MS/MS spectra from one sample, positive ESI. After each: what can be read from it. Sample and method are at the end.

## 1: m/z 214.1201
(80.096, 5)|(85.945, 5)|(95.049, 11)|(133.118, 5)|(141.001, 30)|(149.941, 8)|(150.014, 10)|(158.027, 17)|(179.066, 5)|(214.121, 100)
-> The ion is C12H17NNaO+. This ion alone may not settle the call. Retention time: 470 s.

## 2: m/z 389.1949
(93.070, 5) = C7H9+|(119.086, 7) = C9H11+|(121.101, 6) = C9H13+|(131.049, 5) = C9H7O+|(131.085, 5) = C10H11+|(145.101, 7) = C11H13+|(171.117, 7) = C13H15+|(195.116, 5) = C15H15+ (loss of C7H14O6)|(213.126, 6)|(225.128, 7) = C16H17O+ (loss of C6H12O5)|(229.122, 5) = C15H17O2+ (loss of C7H12O4)|(237.164, 6) = C18H21+ (loss of C4H8O6)|(241.123, 6) = C16H17O2+ (loss of C6H12O4)|(283.168, 6) = C19H23O2+ (loss of C3H6O4)|(297.186, 5) = C20H25O2+ (loss of C2H4O4)|(307.169, 7) = C21H23O2+ (loss of CH6O4)|(311.164, 5) = C20H23O3+ (loss of C2H6O3)|(325.180, 10) = C21H25O3+ (loss of CH2O2 + H2O)|(325.216, 6)|(343.190, 13) = C21H27O4+ (loss of CH2O2)|(353.173, 6)|(353.213, 6)|(357.129, 5)|(357.168, 8)|(371.146, 6)|(371.183, 20)|(371.225, 5)|(389.194, 100) = precursor
-> Likely formula C22H28O6 ([M+H]+, ion C22H29O6+). Confidence 0.76. Retention time: 473 s.
Ranked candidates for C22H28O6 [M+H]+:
  Quassin, COC1=CC(C)C2CC3OC(=O)CC4C(C)=C(OC)C(=O)C(C2(C)C1=O)C34C 0.13
  none of these 0.87

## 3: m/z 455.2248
(81.070, 1) = C6H9+|(93.070, 1) = C7H9+|(97.101, 2) = C7H13+|(107.086, 2) = C8H11+|(121.101, 1) = C9H13+|(125.096, 3) = C8H13O+|(135.081, 1) = C9H11O+|(189.112, 3) = C9H17O4+|(211.094, 19) = C9H16NaO4+|(245.138, 4) = C12H21O5+|(267.120, 17) = C12H20NaO5+ (loss of C9H16O4)|(455.225, 100) = precursor
-> Ion formula probably C21H36NaO9+. Retention time: 473 s.

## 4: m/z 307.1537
(95.086, 26) = C7H11+|(107.086, 7) = C8H11+|(119.085, 11) = C9H11+ (loss of C8H12O5)|(133.101, 9) = C10H13+ (loss of C7H10O5)|(149.096, 16) = C10H13O+ (loss of C7H10O4)|(153.091, 13) = C9H13O2+ (loss of C8H10O3)|(157.101, 8) = C12H13+ (loss of C5H10O5)|(159.117, 14) = C12H15+ (loss of C5H8O5)|(173.133, 17) = C13H17+ (loss of C4H6O5)|(187.112, 10) = C13H15O+ (loss of C4H8O4)|(191.107, 9) = C12H15O2+ (loss of C5H8O3)|(195.102, 11) = C11H15O3+ (loss of C6H8O2)|(201.128, 14) = C14H17O+ (loss of C3H6O4)|(205.123, 9) = C13H17O2+ (loss of C4H6O3)|(215.144, 11) = C15H19O+ (loss of C2H4O4)|(219.138, 20) = C14H19O2+ (loss of C3H4O3)|(229.122, 9) = C15H17O2+ (loss of C2H6O3)|(233.154, 9) = C15H21O2+ (loss of C2H2O3)|(243.139, 19) = C16H19O2+ (loss of CH2O2 + H2O)|(243.175, 11)|(247.132, 11)|(247.170, 15)|(261.149, 24) = C16H21O3+ (loss of CH2O2)|(261.184, 12)|(271.133, 7) = C17H19O3+ (loss of 2 H2O)|(289.144, 23) = C17H21O4+ (loss of H2O)|(289.180, 18)|(307.153, 100) = precursor
-> Tentatively Tenulin, CC1CC2OC(=O)C3(C)C2C(OC3(C)O)C2(C)C(=O)C=CC12 (C17H22O5, [M+H]+). Confidence 0.54. Retention time: 475 s.
Ranked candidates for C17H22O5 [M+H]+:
  Tenulin, CC1CC2OC(=O)C3(C)C2C(OC3(C)O)C2(C)C(=O)C=CC12 0.54
  none of these 0.46

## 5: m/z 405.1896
(81.070, 9) = C6H9+|(107.086, 6) = C8H11+|(119.086, 7) = C9H11+|(121.101, 9) = C9H13+|(131.086, 6) = C10H11+|(133.101, 6) = C10H13+|(145.101, 8) = C11H13+|(157.101, 5) = C12H13+|(171.117, 10) = C13H15+|(177.091, 7) = C11H13O2+|(189.091, 5) = C12H13O2+|(211.148, 8) = C16H19+ (loss of C6H10O7)|(225.128, 6) = C16H17O+ (loss of C6H12O6)|(267.137, 6) = C18H19O2+ (loss of C4H10O5)|(299.165, 7) = C19H23O3+ (loss of C3H6O4)|(313.180, 8) = C20H25O3+ (loss of C2H4O4)|(323.164, 7) = C21H23O3+ (loss of CH6O4)|(341.175, 9) = C21H25O4+ (loss of CH2O2 + H2O)|(341.211, 8)|(343.188, 5)|(359.184, 9) = C21H27O5+ (loss of CH2O2)|(359.223, 5)|(369.169, 9) = C22H25O5+ (loss of 2 H2O)|(369.208, 8)|(373.164, 16) = C21H25O6+ (loss of CH4O)|(387.180, 16) = C22H27O6+ (loss of H2O)|(387.221, 7)|(405.189, 100) = precursor
-> Ion formula probably C22H29O7+. Confidence 0.81. Retention time: 475 s.

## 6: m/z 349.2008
(93.070, 22) = C7H9+|(105.070, 32) = C8H9+|(119.086, 25) = C9H11+|(133.101, 25) = C10H13+|(145.101, 36) = C11H13+|(157.101, 32) = C12H13+ (loss of C8H16O5)|(171.117, 26) = C13H15+ (loss of C7H14O5)|(173.096, 21) = C12H13O+ (loss of C8H16O4)|(185.133, 22) = C14H17+ (loss of C6H12O5)|(187.111, 25) = C13H15O+ (loss of C7H14O4)|(187.148, 27) = C14H19+ (loss of C6H10O5)|(229.160, 23)|(231.138, 27) = C15H19O2+ (loss of C5H10O3)|(243.138, 28) = C16H19O2+ (loss of C4H10O3)|(247.133, 24) = C15H19O3+ (loss of C5H10O2)|(257.156, 34)|(267.138, 22) = C18H19O2+ (loss of C2H10O3)|(275.127, 37) = C16H19O4+ (loss of C4H10O)|(285.149, 36) = C18H21O3+ (loss of C2H8O2)|(285.185, 54) = C19H25O2+ (loss of CH2O2 + H2O)|(303.159, 44) = C18H23O4+ (loss of C2H6O)|(303.195, 42) = C19H27O3+ (loss of CH2O2)|(313.143, 29)|(313.180, 36) = C20H25O3+ (loss of 2 H2O)|(317.135, 22)|(331.153, 79)|(331.191, 60) = C20H27O4+ (loss of H2O)|(349.201, 100) = precursor
-> Likely formula C20H28O5 ([M+H]+, ion C20H29O5+). Confidence 0.85. Retention time: 476 s.

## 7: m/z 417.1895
(105.070, 5) = C8H9+|(109.065, 7) = C7H9O+|(109.101, 6) = C8H13+|(121.101, 4) = C9H13+|(133.101, 4) = C10H13+|(149.096, 4) = C10H13O+|(157.101, 5) = C12H13+|(159.118, 4) = C12H15+|(185.133, 5) = C14H17+|(197.132, 4) = C15H17+|(209.133, 4) = C16H17+|(211.148, 4) = C16H19+|(215.107, 4) = C14H15O2+|(293.190, 4) = C21H25O+ (loss of C2H4O6)|(309.185, 4) = C21H25O2+ (loss of C2H4O5)|(335.164, 5) = C22H23O3+ (loss of CH6O4)|(335.201, 5)|(339.196, 5) = C22H27O3+ (loss of CH2O4)|(353.174, 5) = C22H25O4+ (loss of CH2O2 + H2O)|(353.212, 7)|(355.190, 5) = C22H27O4+ (loss of CH2O3)|(357.207, 4)|(373.198, 5)|(381.206, 5)|(385.164, 11) = C22H25O6+ (loss of CH4O)|(399.178, 12)|(399.222, 4)|(417.189, 100) = precursor
-> The ion is C23H29O7+. A better scan would help confirm this. Confidence 0.94. Retention time: 477 s.

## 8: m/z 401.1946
(95.086, 5) = C7H11+|(121.101, 4) = C9H13+|(147.079, 4)|(157.101, 7) = C12H13+|(159.117, 4) = C12H15+|(183.117, 5) = C14H15+|(189.128, 4) = C13H17O+|(195.117, 4) = C15H15+|(199.110, 4)|(211.148, 6) = C16H19+ (loss of C7H10O6)|(225.126, 4)|(239.107, 4) = C16H15O2+ (loss of C7H14O4)|(239.139, 4)|(283.170, 4)|(309.148, 4) = C20H21O3+ (loss of C3H8O3)|(309.184, 5) = C21H25O2+ (loss of C2H4O4)|(322.654, 4)|(337.179, 7) = C22H25O3+ (loss of CH2O2 + H2O)|(339.195, 4) = C22H27O3+ (loss of CH2O3)|(355.153, 6)|(360.147, 5)|(360.187, 9)|(365.174, 6) = C23H25O4+ (loss of 2 H2O)|(369.130, 5)|(369.171, 8)|(383.143, 4)|(383.185, 12) = C23H27O5+ (loss of H2O)|(401.195, 100) = precursor
-> Likely formula C23H28O6 ([M+H]+, ion C23H29O6+). A better scan would help confirm this. Confidence 0.72. Retention time: 477 s.
Ranked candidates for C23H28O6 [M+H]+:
  CC12CCC(=O)C=C1CC(C(=O)O)C1C3CCC4(CCC(=O)O4)C3(C)CC3OC312 0.19
  CC12CC3OC34C(C3CC5(CC(=O)CCC54C)OC3=O)C1CCC21CCC(=O)O1 0.11
  CC12CCC(=O)C=C1CC(C(=O)O)C1C2C(=O)CC2(C)C1CCC21CCC(=O)O1 0.05
  CC12CCC(=O)C=C1C(O)C1C(=O)OC23CCC2(C)C(CCC24CCC(=O)O4)C13 0.03
  none of these 0.62

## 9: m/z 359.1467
(107.086, 3) = C8H11+|(131.086, 3) = C10H11+|(157.102, 3) = C12H13+|(161.096, 2) = C11H13O+ (loss of C7H11NaO5)|(171.117, 3) = C13H15+ (loss of C5H9NaO6)|(185.096, 3) = C13H13O+ (loss of C5H11NaO5)|(197.132, 3) = C15H17+ (loss of C3H7NaO6)|(199.112, 6) = C14H15O+ (loss of C4H9NaO5)|(203.108, 3) = C13H15O2+ (loss of C5H9NaO4)|(217.122, 8) = C14H17O2+ (loss of C4H7NaO4)|(227.107, 5) = C15H15O2+ (loss of C3H9NaO4)|(231.137, 4) = C15H19O2+ (loss of C3H5NaO4)|(245.117, 13) = C15H17O3+ (loss of C3H7NaO3)|(253.160, 3)|(259.133, 3) = C16H19O3+ (loss of C2H5NaO3)|(263.129, 3) = C15H19O4+ (loss of C3H5NaO2)|(277.143, 12) = C16H21O4+ (loss of C2H3NaO2)|(291.159, 4) = C17H23O4+ (loss of CHNaO2)|(295.134, 3)|(295.167, 3)|(299.164, 4)|(313.144, 3)|(313.180, 6)|(315.157, 3) = C17H24NaO4+ (loss of CO2)|(327.120, 28) = C17H20NaO5+ (loss of CH4O)|(341.137, 7) = C18H22NaO5+ (loss of H2O)|(341.176, 5)|(359.146, 100) = precursor
-> Ion formula probably C18H24NaO6+. Confidence 0.56. Retention time: 478 s.

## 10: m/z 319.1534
(107.086, 6) = C8H11+|(119.086, 6) = C9H11+|(133.101, 5) = C10H13+ (loss of C8H10O5)|(143.086, 6) = C11H11+ (loss of C7H12O5)|(145.102, 7) = C11H13+ (loss of C7H10O5)|(171.117, 10) = C13H15+ (loss of C5H8O5)|(173.096, 8) = C12H13O+ (loss of C6H10O4)|(173.133, 7) = C13H17+ (loss of C5H6O5)|(185.133, 7) = C14H17+ (loss of C4H6O5)|(197.133, 6) = C15H17+ (loss of C3H6O5)|(199.112, 7) = C14H15O+ (loss of C4H8O4)|(213.127, 8) = C15H17O+ (loss of C3H6O4)|(215.144, 6) = C15H19O+ (loss of C3H4O4)|(217.123, 6) = C14H17O2+ (loss of C4H6O3)|(241.123, 7) = C16H17O2+ (loss of C2H6O3)|(241.159, 6) = C17H21O+ (loss of CH2O4)|(245.153, 7) = C16H21O2+ (loss of C2H2O3)|(255.138, 8) = C17H19O2+ (loss of CH2O2 + H2O)|(255.175, 8)|(259.132, 11) = C16H19O3+ (loss of C2H4O2)|(273.113, 7) = C16H17O4+ (loss of C2H6O)|(273.149, 12) = C17H21O3+ (loss of CH2O2)|(273.185, 13)|(283.133, 5) = C18H19O3+ (loss of 2 H2O)|(287.128, 5) = C17H19O4+ (loss of CH4O)|(301.144, 15) = C18H21O4+ (loss of H2O)|(301.180, 15)|(319.153, 100) = precursor
-> The ion is C18H23O5+. Confidence 1.00. Retention time: 479 s.

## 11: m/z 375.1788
(107.086, 7) = C8H11+|(147.080, 4) = C10H11O+|(157.101, 4) = C12H13+|(159.081, 4) = C11H11O+|(159.117, 4) = C12H15+|(173.096, 4) = C12H13O+|(175.112, 4) = C12H15O+|(183.117, 4) = C14H15+ (loss of C7H12O6)|(185.096, 4) = C13H13O+ (loss of C8H14O5)|(203.107, 4) = C13H15O2+ (loss of C8H12O4)|(209.132, 4) = C16H17+ (loss of C5H10O6)|(227.143, 4) = C16H19O+ (loss of C5H8O5)|(269.155, 6)|(283.169, 4) = C19H23O2+ (loss of C2H4O4)|(297.147, 4)|(301.181, 4) = C19H25O3+ (loss of C2H2O3)|(311.165, 9) = C20H23O3+ (loss of CH2O2 + H2O)|(311.201, 6)|(313.180, 4) = C20H25O3+ (loss of CH2O3)|(329.174, 6) = C20H25O4+ (loss of CH2O2)|(329.209, 4)|(331.189, 5)|(334.134, 4)|(339.160, 5) = C21H23O4+ (loss of 2 H2O)|(343.153, 5) = C20H23O5+ (loss of CH4O)|(357.168, 15)|(357.207, 9)|(375.178, 100) = precursor
-> The ion is C21H27O6+. A better scan would help confirm this. Confidence 0.97. Retention time: 482 s.

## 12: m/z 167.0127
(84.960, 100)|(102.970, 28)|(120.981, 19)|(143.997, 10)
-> Reads as inorganic or metal-containing ion. Confidence 0.80. Retention time: 487 s.

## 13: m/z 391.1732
(149.023, 100) = C8H5O3+|(167.034, 10) = C8H7O4+|(359.146, 5)|(391.171, 29) = precursor
-> Ion formula probably C21H27O7+. A better scan would help confirm this. Confidence 0.60. Retention time: 488 s.
Ranked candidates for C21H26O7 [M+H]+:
  Salvinorin B, COC(=O)C1CC(O)C(=O)C2C1(C)CCC1C(=O)OC(c3ccoc3)CC12C 0.13
  C=C1CC23CC1(O)CCC2C12C=COC(O1)C(C)(C(=O)OC)C2C3C(=O)OC 0.06
  CCOC(=O)C1CC(O)CC2C1C1CC3(OC(c4ccoc4)CC23C)C(=O)O1 0.03
  none of these 0.78

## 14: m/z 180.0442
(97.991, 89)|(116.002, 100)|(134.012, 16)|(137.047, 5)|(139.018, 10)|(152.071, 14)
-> Likely calcium adduct ion: CaC6H10N3O+. Confidence 0.79. Retention time: 489 s.

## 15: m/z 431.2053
(81.070, 9) = C6H9+|(93.070, 11) = C7H9+|(95.086, 11) = C7H11+|(107.085, 11) = C8H11+|(109.065, 7) = C7H9O+|(109.101, 7) = C8H13+|(119.086, 11) = C9H11+|(131.085, 7) = C10H11+|(133.101, 8) = C10H13+|(135.081, 7) = C9H11O+|(145.101, 6) = C11H13+|(157.102, 7) = C12H13+|(163.112, 9) = C11H15O+|(171.117, 10) = C13H15+|(185.132, 11) = C14H17+|(199.111, 6) = C14H15O+|(265.118, 7)|(265.161, 7)|(321.184, 8) = C22H25O2+ (loss of C2H6O5)|(325.181, 7) = C21H25O3+ (loss of C3H6O4)|(349.179, 7) = C23H25O3+ (loss of CH6O4)|(349.216, 9)|(367.187, 12)|(367.229, 9)|(385.200, 9) = C23H29O5+ (loss of CH2O2)|(387.215, 9)|(413.191, 23)|(431.208, 100) = precursor
-> Likely formula C24H30O7 ([M+H]+, ion C24H31O7+). A better scan would help confirm this. Confidence 0.77. Retention time: 491 s.
Ranked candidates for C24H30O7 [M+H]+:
  Terretonin C, C=C1CC2(O)C3(C)CCC(=O)C(C)(C)C3=C(O)C(=O)C2(C)C2C(=O)OC(C)C(=O)C12C 0.08
  CC1OC2OC(=O)C3(C)CC4=C(CO)C5=C(CCC4(C)C(C1=O)C23)C(C)(C)OC(=O)C5 0.05
  none of these 0.87

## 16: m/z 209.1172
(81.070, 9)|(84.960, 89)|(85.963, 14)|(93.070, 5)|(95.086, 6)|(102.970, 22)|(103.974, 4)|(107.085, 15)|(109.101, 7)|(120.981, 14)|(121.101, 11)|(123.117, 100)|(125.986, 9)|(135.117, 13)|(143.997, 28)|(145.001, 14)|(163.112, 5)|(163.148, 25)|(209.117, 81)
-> The ion is C12H17O3+. Retention time: 491 s.

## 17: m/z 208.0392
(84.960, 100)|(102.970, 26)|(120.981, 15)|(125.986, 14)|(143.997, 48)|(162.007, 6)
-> Likely calcium adduct ion: CaC7H10N3O2+. Confidence 0.80. Retention time: 493 s.

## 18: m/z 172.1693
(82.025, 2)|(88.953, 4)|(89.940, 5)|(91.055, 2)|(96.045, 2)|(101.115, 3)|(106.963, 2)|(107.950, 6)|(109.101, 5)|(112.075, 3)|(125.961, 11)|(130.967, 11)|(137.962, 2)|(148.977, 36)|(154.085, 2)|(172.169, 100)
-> Ion formula probably C10H22NO+. Retention time: 497 s.

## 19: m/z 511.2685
(107.085, 5) = C8H11+|(109.101, 7) = C8H13+|(119.086, 8) = C9H11+|(173.097, 4) = C12H13O+|(173.132, 6) = C13H17+|(201.127, 100) = C14H17O+|(267.175, 4) = C19H23O+|(373.252, 26) = C27H33O+ (loss of C3H6O6)|(391.261, 4)|(401.246, 6) = C28H33O2+ (loss of C2H6O5)|(419.258, 56) = C28H35O3+ (loss of C2H4O4)|(437.267, 10)|(447.253, 9) = C29H35O4+ (loss of CH2O2 + H2O)|(465.264, 5) = C29H37O5+ (loss of CH2O2)
-> Ion formula probably C30H39O7+. Confidence 0.84. Retention time: 505 s.

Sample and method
Source given for the study: environmental samples
Acquired on: Q Exactive
Method: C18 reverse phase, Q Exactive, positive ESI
Extract: solid phase extraction (PPL), methanol
Material: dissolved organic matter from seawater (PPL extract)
Setting: oxycline
Study: Lab ETNP 2017 and 2018
